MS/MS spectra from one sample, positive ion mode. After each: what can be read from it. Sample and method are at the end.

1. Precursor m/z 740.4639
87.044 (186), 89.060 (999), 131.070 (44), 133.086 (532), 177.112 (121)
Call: [M+NH4]+ of C32H66O17, probably HO-PEG16-OH, OCCOCCOCCOCCOCCOCCOCCOCCOCCOCCOCCOCCOCCOCCOCCOCCO. Class: Organooxygen compounds. Retention 3.2 min.
Ranked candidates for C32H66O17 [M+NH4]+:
  HO-PEG16-OH, OCCOCCOCCOCCOCCOCCOCCOCCOCCOCCOCCOCCOCCOCCOCCOCCO 0.84
  not listed 0.16
Peak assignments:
  87.044 C4H7O2+
  89.060 C4H9O2+ from *CCOCCO
  131.070 C6H11O3+
  133.086 C6H13O3+ from *CCOCCOCCO
  177.112 C8H17O4+ from *CCOCCOCCOCCO

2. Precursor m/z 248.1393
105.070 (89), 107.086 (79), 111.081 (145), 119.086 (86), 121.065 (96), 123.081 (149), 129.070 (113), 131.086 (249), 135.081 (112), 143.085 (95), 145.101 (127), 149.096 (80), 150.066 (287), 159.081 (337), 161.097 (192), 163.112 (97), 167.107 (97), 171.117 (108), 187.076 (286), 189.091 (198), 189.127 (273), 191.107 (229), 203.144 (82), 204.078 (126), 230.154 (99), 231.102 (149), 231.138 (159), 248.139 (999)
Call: Tentatively 3,N4-4-Oxo-(2E)-nonenal-cytosine, CCCCCC(=O)Cc1cnc2cc[nH]c(=O)n12 (C13H17N3O2, [M+H]+). Retention 3.2 min.
Ranked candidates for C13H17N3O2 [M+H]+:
  3,N4-4-Oxo-(2E)-nonenal-cytosine, CCCCCC(=O)Cc1cnc2cc[nH]c(=O)n12 0.51
  2-ethyl-N-(2-oxo-1,3-dihydrobenzimidazol-5-yl)butanamide, CCC(CC)C(=O)Nc1ccc2[nH]c(=O)[nH]c2c1 0.04
  not listed 0.45
Peak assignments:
  105.070 C8H9+
  107.086 C8H11+
  111.081 C7H11O+
  119.086 C9H11+
  121.065 C8H9O+
  123.081 C8H11O+
  129.070 C10H9+
  131.086 C10H11+
  135.081 C9H11O+
  143.085 C11H11+
  145.101 C11H13+
  149.096 C10H13O+ loss of C3H5N3O
  150.066 C7H8N3O+ loss of C6H10O
  159.081 C11H11O+ loss of C2H7N3O
  161.097 C11H13O+ loss of C2H5N3O
  163.112 C11H15O+ loss of C2H3N3O
  167.107 C10H15O2+ loss of C3H3N3
  187.076 C12H11O2+ loss of CH7N3
  189.091 C12H13O2+ loss of CH5N3
  191.107 C12H15O2+ loss of CH3N3
  204.078 C10H10N3O2+ loss of C3H8
  231.138 C13H17N3O+•
  248.139 C13H18N3O2+ precursor

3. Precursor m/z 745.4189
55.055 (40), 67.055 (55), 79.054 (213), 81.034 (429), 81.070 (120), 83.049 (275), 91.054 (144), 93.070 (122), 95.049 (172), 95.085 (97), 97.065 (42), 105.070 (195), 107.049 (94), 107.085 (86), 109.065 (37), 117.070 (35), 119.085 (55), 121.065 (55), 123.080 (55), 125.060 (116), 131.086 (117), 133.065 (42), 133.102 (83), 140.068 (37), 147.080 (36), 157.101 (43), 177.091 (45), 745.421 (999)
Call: [M+Na]+ of C32H66O17, probably HO-PEG16-OH, OCCOCCOCCOCCOCCOCCOCCOCCOCCOCCOCCOCCOCCOCCOCCOCCO. Class: Organooxygen compounds. Another ion of the same compound would help confirm this. Retention 3.2 min.
Peak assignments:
  55.055 C4H7+
  67.055 C5H7+
  79.054 C6H7+
  81.034 C5H5O+
  81.070 C6H9+
  83.049 C5H7O+
  91.054 C7H7+
  93.070 C7H9+
  95.049 C6H7O+
  95.085 C7H11+
  97.065 C6H9O+
  105.070 C8H9+
  107.049 C7H7O+
  107.085 C8H11+
  109.065 C7H9O+
  117.070 C9H9+
  119.085 C9H11+
  121.065 C8H9O+
  123.080 C8H11O+
  125.060 C7H9O2+
  131.086 C10H11+
  133.065 C9H9O+
  133.102 C10H13+
  147.080 C10H11O+
  157.101 C12H13+
  177.091 C11H13O2+
  745.421 C32H66NaO17+ precursor

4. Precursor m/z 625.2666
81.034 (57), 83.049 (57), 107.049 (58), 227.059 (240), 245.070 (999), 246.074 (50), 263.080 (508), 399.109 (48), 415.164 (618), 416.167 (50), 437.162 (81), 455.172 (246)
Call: By mass alone: 107.049 C7H7O+, 83.049 C5H7O+, 81.034 C5H5O+. No confident formula. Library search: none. Retention 3.2 min.

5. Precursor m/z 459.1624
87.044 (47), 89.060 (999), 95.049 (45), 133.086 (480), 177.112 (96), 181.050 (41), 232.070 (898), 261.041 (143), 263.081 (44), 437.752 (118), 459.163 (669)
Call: Tentatively COc1cc(C(O)C(CO)Oc2c(OC)cc(C=CCO)cc2OC)cc(OC)c1O (C22H28O9, [M+Na]+). Retention 3.3 min.
Ranked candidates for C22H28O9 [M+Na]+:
  COc1cc(C(O)C(CO)Oc2c(OC)cc(C=CCO)cc2OC)cc(OC)c1O 0.50
  not listed 0.50
Peak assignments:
  87.044 C4H7O2+
  89.060 C4H9O2+
  95.049 C6H7O+
  133.086 C6H13O3+
  177.112 C8H17O4+
  181.050 C9H9O4+
  232.070 C11H13NaO4+•
  459.163 C22H28NaO9+ precursor

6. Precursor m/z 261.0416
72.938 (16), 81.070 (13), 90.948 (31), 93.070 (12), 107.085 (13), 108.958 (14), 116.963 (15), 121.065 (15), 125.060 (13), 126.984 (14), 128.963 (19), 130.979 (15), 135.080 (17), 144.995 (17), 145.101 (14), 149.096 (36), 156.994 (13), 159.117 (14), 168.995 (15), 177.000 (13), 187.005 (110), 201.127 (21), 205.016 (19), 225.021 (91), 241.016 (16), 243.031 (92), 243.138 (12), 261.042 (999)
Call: Likely iron adduct ion: FeC9H17O5+. Retention 3.3 min.

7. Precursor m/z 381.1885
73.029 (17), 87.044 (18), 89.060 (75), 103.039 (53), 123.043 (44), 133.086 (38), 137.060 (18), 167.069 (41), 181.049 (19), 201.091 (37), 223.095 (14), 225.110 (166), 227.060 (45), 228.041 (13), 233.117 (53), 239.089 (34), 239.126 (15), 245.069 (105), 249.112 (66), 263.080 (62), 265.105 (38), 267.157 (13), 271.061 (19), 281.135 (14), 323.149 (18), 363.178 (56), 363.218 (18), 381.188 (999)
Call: Ion C18H30NaO7+, likely [M+Na]+ of C18H30O7; structure open. Retention 3.3 min.
Peak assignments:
  73.029 C3H5O2+
  87.044 C4H7O2+
  89.060 C4H9O2+
  103.039 C4H7O3+
  133.086 C6H13O3+
  137.060 C8H9O2+
  181.049 C9H9O4+
  201.091 C13H13O2+
  223.095 C10H16NaO4+
  225.110 C10H18NaO4+
  239.089 C10H16NaO5+
  239.126 C11H20NaO4+
  265.105 C12H18NaO5+
  267.157 C13H24NaO4+
  281.135 C13H22NaO5+
  363.178 C18H28NaO6+ loss of H2O
  381.188 C18H30NaO7+ precursor

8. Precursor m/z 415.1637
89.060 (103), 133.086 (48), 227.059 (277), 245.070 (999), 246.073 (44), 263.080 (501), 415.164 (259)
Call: By mass alone: 89.060 C4H9O2+. Formula candidates: C17H27N4O6S+, score 0.16. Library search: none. Retention 3.3 min.

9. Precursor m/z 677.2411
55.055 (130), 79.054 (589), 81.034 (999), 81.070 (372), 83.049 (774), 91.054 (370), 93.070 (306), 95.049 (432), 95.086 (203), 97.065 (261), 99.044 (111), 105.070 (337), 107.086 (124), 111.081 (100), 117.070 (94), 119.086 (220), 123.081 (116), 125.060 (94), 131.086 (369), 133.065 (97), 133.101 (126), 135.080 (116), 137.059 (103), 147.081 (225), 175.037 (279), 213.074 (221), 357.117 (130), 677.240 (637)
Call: Ion C31H42NaO15+, likely [M+Na]+ of C31H42O15; structure open. Retention 3.3 min.
Peak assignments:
  55.055 C4H7+
  79.054 C6H7+
  81.034 C5H5O+
  81.070 C6H9+
  83.049 C5H7O+
  91.054 C7H7+
  93.070 C7H9+
  95.049 C6H7O+
  95.086 C7H11+
  97.065 C6H9O+
  99.044 C5H7O2+
  105.070 C8H9+
  107.086 C8H11+
  111.081 C7H11O+
  117.070 C9H9+
  119.086 C9H11+
  123.081 C8H11O+
  125.060 C7H9O2+
  131.086 C10H11+
  133.065 C9H9O+
  133.101 C10H13+
  135.080 C9H11O+
  137.059 C8H9O2+
  147.081 C10H11O+
  175.037 C8H8NaO3+
  213.074 C8H14NaO5+
  677.240 C31H42NaO15+ precursor

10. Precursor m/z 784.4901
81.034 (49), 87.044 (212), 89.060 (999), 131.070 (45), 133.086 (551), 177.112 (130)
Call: [M+NH4]+ of C34H70O18, probably HO-PEG17-OH, OCCOCCOCCOCCOCCOCCOCCOCCOCCOCCOCCOCCOCCOCCOCCOCCOCCO. Class: Organooxygen compounds. Retention 3.3 min.
Ranked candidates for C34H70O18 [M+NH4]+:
  HO-PEG17-OH, OCCOCCOCCOCCOCCOCCOCCOCCOCCOCCOCCOCCOCCOCCOCCOCCOCCO 0.87
  not listed 0.13
Peak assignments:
  81.034 C5H5O+
  87.044 C4H7O2+
  89.060 C4H9O2+ from *CCOCCO
  131.070 C6H11O3+
  133.086 C6H13O3+ from *CCOCCOCCO
  177.112 C8H17O4+ from *CCOCCOCCOCCO

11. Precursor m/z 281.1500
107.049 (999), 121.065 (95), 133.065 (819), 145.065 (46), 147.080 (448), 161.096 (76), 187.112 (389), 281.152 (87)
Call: Formula candidates: C12H26O5P+, score 0.10. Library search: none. Retention 3.3 min.

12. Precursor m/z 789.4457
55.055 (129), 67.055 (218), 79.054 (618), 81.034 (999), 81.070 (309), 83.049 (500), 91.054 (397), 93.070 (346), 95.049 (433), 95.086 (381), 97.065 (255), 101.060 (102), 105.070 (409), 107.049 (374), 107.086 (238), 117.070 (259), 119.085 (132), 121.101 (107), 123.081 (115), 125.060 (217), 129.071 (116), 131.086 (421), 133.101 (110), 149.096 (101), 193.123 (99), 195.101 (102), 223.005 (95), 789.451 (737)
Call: [M+Na]+ of C34H70O18, probably HO-PEG17-OH, OCCOCCOCCOCCOCCOCCOCCOCCOCCOCCOCCOCCOCCOCCOCCOCCOCCO. Class: Organooxygen compounds. Another ion of the same compound would help confirm this. Retention 3.3 min.
Peak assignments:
  55.055 C4H7+
  67.055 C5H7+
  79.054 C6H7+
  81.034 C5H5O+
  81.070 C6H9+
  83.049 C5H7O+
  91.054 C7H7+
  93.070 C7H9+
  95.049 C6H7O+
  95.086 C7H11+
  97.065 C6H9O+
  101.060 C5H9O2+
  105.070 C8H9+
  107.049 C7H7O+
  107.086 C8H11+
  117.070 C9H9+
  119.085 C9H11+
  121.101 C9H13+
  123.081 C8H11O+
  125.060 C7H9O2+
  129.071 C10H9+
  131.086 C10H11+
  133.101 C10H13+
  149.096 C10H13O+
  193.123 C12H17O2+
  195.101 C11H15O3+
  789.451 C34H70NaO18+ precursor

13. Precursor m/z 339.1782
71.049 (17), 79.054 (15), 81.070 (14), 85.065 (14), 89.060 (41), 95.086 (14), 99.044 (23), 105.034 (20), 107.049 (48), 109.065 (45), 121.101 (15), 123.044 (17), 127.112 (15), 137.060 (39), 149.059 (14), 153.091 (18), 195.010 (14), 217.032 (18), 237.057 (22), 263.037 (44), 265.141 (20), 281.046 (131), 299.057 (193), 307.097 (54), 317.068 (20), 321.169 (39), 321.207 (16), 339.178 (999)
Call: Mass differences fit H2O to 321.169. By mass alone: 127.112 C8H15O+, 121.101 C9H13+, 109.065 C7H9O+, 107.049 C7H7O+, 99.044 C5H7O2+, 95.086 C7H11+, 89.060 C4H9O2+, 85.065 C5H9O+, 81.070 C6H9+, 79.054 C6H7+, 71.049 C4H7O+. No confident formula. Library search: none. Retention 3.3 min.

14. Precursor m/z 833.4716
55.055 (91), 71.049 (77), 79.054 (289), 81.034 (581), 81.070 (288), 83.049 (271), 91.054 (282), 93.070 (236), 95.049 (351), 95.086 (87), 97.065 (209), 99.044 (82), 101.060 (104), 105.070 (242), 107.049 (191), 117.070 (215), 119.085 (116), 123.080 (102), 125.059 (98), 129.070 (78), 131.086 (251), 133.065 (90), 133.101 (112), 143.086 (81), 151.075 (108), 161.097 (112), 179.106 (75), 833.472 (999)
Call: Tentatively OCCOCCOCCOCCOCCOCCOCCOCCOCCOCCOCCOCCOCCOCCOCCOCCOCCOCCO (C36H74O19, [M+Na]+). Another ion of the same compound would help confirm this. Retention 3.3 min.
Peak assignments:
  55.055 C4H7+
  71.049 C4H7O+
  79.054 C6H7+
  81.034 C5H5O+
  81.070 C6H9+
  83.049 C5H7O+
  91.054 C7H7+
  93.070 C7H9+
  95.049 C6H7O+
  95.086 C7H11+
  97.065 C6H9O+
  99.044 C5H7O2+
  101.060 C5H9O2+
  105.070 C8H9+
  107.049 C7H7O+
  117.070 C9H9+
  119.085 C9H11+
  123.080 C8H11O+
  125.059 C7H9O2+
  129.070 C10H9+
  131.086 C10H11+
  133.065 C9H9O+
  133.101 C10H13+
  143.086 C11H11+
  151.075 C9H11O2+
  161.097 C11H13O+
  179.106 C11H15O2+
  833.472 C36H74NaO19+ precursor

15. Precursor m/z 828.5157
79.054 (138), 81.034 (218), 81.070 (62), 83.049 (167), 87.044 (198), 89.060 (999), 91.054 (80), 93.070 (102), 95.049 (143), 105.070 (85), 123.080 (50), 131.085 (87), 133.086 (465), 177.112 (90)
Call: Tentatively OCCOCCOCCOCCOCCOCCOCCOCCOCCOCCOCCOCCOCCOCCOCCOCCOCCOCCO (C36H74O19, [M+NH4]+). This scan alone may not settle the call. Retention 3.4 min.
Ranked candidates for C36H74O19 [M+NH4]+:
  OCCOCCOCCOCCOCCOCCOCCOCCOCCOCCOCCOCCOCCOCCOCCOCCOCCOCCO 0.64
  not listed 0.36
Peak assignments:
  79.054 C6H7+
  81.034 C5H5O+
  81.070 C6H9+
  83.049 C5H7O+
  87.044 C4H7O2+
  89.060 C4H9O2+
  91.054 C7H7+
  93.070 C7H9+
  95.049 C6H7O+
  105.070 C8H9+
  123.080 C8H11O+
  131.085 C10H11+
  133.086 C6H13O3+
  177.112 C8H17O4+

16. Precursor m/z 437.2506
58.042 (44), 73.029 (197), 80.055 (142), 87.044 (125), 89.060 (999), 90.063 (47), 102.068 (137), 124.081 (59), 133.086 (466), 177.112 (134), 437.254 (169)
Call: By mass alone: 89.060 C4H9O2+, 87.044 C4H7O2+, 73.029 C3H5O2+. Formula candidates: C22H38NaO7+, score 0.13. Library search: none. Retention 3.4 min.

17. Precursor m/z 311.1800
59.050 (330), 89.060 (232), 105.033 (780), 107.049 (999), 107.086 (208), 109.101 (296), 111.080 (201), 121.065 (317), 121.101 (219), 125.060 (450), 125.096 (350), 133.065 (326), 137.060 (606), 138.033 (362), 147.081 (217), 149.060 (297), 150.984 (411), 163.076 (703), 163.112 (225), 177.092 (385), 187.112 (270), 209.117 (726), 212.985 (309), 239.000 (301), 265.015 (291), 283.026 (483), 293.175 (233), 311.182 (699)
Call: By mass alone: 125.096 C8H13O+, 125.060 C7H9O2+, 121.101 C9H13+, 121.065 C8H9O+, 109.101 C8H13+, 107.086 C8H11+, 89.060 C4H9O2+, 59.050 C3H7O+. No confident formula. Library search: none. Retention 3.4 min.

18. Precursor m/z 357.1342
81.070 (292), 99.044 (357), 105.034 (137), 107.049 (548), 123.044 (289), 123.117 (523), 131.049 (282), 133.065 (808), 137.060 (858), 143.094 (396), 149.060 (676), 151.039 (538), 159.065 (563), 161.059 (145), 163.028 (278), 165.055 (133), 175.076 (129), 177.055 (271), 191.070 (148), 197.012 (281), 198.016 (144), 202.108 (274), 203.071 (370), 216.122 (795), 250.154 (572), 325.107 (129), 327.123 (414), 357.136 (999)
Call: Mass differences fit CH2O to 327.123. By mass alone: 123.117 C9H15+, 99.044 C5H7O2+, 81.070 C6H9+. No confident formula. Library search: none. Retention 3.4 min.

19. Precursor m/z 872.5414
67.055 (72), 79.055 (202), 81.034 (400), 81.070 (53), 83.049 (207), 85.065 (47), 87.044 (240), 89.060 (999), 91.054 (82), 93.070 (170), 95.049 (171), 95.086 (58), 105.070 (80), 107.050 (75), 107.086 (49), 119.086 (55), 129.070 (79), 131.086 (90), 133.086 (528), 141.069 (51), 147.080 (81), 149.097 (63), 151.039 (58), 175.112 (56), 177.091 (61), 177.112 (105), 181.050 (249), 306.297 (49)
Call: Tentatively OCCOCCOCCOCCOCCOCCOCCOCCOCCOCCOCCOCCOCCOCCOCCOCCOCCOCCOCCO (C38H78O20, [M+NH4]+). Class: Organooxygen compounds. This scan alone may not settle the call. Retention 3.4 min.
Ranked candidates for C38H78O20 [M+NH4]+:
  OCCOCCOCCOCCOCCOCCOCCOCCOCCOCCOCCOCCOCCOCCOCCOCCOCCOCCOCCO 0.68
  not listed 0.32
Peak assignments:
  67.055 C5H7+
  79.055 C6H7+
  81.034 C5H5O+
  81.070 C6H9+
  83.049 C5H7O+
  85.065 C5H9O+
  87.044 C4H7O2+
  89.060 C4H9O2+
  91.054 C7H7+
  93.070 C7H9+
  95.049 C6H7O+
  95.086 C7H11+
  105.070 C8H9+
  107.050 C7H7O+
  107.086 C8H11+
  119.086 C9H11+
  129.070 C10H9+
  131.086 C10H11+
  133.086 C6H13O3+
  147.080 C10H11O+
  149.097 C10H13O+
  151.039 C8H7O3+
  175.112 C12H15O+
  177.091 C11H13O2+
  177.112 C8H17O4+
  181.050 C9H9O4+

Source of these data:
Acquired on: Q Exactive
Study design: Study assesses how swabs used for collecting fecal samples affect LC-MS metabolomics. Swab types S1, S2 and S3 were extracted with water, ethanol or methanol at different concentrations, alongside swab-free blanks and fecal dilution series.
Method: C18 RP-UHPLC Q Exactive positive
Run type: blank
Study: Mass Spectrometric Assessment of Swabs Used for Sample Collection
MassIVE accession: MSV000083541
